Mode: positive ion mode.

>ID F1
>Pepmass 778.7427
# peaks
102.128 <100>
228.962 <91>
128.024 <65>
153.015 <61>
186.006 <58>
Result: Ion formula probably C53H96NO2+. Some main peaks are unassigned, so the spectrum may be mixed. It comes off at 12.4 min. Energy setting: 23.

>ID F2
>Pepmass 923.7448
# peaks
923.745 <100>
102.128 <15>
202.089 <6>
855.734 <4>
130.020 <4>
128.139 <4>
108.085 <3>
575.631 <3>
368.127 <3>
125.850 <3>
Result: Composition C57H104KO6+; not identified further. This ion alone may not settle the call. It comes off at 12.4 min. Energy setting: 23.

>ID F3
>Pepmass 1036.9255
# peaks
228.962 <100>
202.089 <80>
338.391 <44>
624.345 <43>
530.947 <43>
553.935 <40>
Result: Ion formula probably C67H122NO6+. Some main peaks are unassigned, so the spectrum may be mixed. It comes off at 12.4 min. Energy setting: 23.

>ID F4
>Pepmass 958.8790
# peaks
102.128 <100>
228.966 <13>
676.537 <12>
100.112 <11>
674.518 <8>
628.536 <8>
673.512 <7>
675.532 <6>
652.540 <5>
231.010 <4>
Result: Composition C61H116NO6+; not identified further. This scan alone may not settle the call. Estimated probability 0.93. It comes off at 12.4 min. Energy setting: 23.

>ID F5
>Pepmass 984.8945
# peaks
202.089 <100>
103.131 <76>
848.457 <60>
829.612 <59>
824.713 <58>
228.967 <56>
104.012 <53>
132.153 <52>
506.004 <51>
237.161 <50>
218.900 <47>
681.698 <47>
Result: Ion formula probably C63H118NO6+. It comes off at 12.4 min. Energy setting: 23.

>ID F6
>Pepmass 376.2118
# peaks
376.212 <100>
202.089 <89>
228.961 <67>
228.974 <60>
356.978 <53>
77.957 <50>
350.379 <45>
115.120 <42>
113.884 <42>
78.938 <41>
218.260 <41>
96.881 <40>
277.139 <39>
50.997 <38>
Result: Ion formula probably C21H30NO5+. This scan alone may not settle the call. Some main peaks are unassigned, so the spectrum may be mixed. It comes off at 12.4 min. Energy setting: 23.

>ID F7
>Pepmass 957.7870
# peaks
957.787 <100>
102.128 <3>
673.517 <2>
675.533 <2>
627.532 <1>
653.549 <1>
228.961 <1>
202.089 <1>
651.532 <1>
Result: Composition C61H106NaO6+; not identified further. This ion alone may not settle the call. Estimated probability 0.97. It comes off at 12.4 min. Energy setting: 23.

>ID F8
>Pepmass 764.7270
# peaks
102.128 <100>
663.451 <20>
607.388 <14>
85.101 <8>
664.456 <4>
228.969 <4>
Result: Unassigned. It comes off at 12.5 min. Energy setting: 23.

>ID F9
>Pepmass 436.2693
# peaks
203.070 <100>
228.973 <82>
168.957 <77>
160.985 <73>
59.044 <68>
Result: Ion formula probably C24H38NO6+. Some main peaks are unassigned, so the spectrum may be mixed. It comes off at 12.5 min. Energy setting: 23.

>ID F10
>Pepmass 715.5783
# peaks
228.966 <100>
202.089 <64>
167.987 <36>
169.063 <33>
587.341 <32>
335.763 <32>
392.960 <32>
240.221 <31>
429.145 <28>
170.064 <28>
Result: Ion formula probably C47H80KO2+. This ion alone may not settle the call. Some main peaks are unassigned, so the spectrum may be mixed. It comes off at 12.5 min. Energy setting: 23.

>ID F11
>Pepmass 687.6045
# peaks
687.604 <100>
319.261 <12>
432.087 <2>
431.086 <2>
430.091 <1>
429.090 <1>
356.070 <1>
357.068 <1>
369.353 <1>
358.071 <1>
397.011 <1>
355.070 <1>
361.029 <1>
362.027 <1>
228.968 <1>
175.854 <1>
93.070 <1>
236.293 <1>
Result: Tentatively the lipid CE 19:1 (C46H80O2, [M+Na]+). Estimated probability 0.55. It comes off at 12.5 min. Energy setting: 23.

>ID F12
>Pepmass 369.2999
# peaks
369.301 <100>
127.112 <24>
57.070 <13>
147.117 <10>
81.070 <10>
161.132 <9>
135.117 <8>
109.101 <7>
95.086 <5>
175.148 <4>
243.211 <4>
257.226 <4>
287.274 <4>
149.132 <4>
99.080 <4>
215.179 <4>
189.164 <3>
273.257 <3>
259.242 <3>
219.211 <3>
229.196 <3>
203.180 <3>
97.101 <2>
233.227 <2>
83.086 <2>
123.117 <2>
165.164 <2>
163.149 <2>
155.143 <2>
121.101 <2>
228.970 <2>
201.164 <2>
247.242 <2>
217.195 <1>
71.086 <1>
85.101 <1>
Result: Ion formula probably C22H41O4+. The spectrum may be mixed. It comes off at 12.5 min. Energy setting: 23.

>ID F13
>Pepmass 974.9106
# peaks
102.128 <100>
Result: Ion formula probably C62H120NO6+. Estimated probability 0.54. It comes off at 12.5 min. Energy setting: 23.

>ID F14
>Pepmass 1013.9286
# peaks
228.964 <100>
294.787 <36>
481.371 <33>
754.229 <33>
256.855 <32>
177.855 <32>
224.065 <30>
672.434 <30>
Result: Ion formula probably C65H122NO6+. The selected precursor is its M+1 isotope peak. It comes off at 12.5 min. Energy setting: 23.

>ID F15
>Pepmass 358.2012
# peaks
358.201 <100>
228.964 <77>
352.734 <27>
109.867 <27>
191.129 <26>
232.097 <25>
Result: Ion formula probably C21H28NO4+. This scan alone may not settle the call. It comes off at 12.5 min. Energy setting: 23.

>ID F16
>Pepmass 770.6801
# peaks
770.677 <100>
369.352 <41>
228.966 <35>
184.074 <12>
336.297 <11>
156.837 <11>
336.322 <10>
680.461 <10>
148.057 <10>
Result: Tentatively the lipid CE 26:6 (C53H84O2, [M+NH4]+). It comes off at 12.5 min. Energy setting: 23.

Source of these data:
Source: Homo sapiens
Mass spectrometer: Thermo Orbitrap Exploris 240
This injection: strain: HFF-hTERT fibroblasts; material: cultured fibroblast cells; time: 24 hours post infection; treatment: HCMV infection (TB40/E-GFP); chromatography: Reversed phase; Phenomenex Kinetex C18 (100 x 2.1mm,2.6um)
Data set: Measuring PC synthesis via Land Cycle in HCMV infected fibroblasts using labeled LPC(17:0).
